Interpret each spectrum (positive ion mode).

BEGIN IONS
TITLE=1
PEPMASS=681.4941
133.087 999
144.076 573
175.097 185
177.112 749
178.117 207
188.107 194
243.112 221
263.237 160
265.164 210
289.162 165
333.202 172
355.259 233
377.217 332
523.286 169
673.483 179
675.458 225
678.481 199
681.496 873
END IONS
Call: By mass alone: 144.076 C5H10N3O2+. Observed at 637 s.

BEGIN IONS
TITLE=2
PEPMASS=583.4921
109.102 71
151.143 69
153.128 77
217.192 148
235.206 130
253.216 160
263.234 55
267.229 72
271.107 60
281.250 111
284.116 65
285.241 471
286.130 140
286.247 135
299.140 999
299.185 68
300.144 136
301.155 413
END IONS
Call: By mass alone: 153.128 C10H17O+, 109.102 C8H13+. Observed at 655 s.

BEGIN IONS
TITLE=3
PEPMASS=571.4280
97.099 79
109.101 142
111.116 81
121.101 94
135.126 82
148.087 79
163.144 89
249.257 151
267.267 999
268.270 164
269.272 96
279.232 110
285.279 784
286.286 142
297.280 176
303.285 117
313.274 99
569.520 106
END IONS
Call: By mass alone: 121.101 C9H13+, 111.116 C8H15+, 109.101 C8H13+. Observed at 651 s.

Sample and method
Source: Homo sapiens
Mass spectrometer: maXis
Study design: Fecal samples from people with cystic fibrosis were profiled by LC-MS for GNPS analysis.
Run details: clinical group: cystic fibrosis; material: feces
Study: CF Fecal study
Accession: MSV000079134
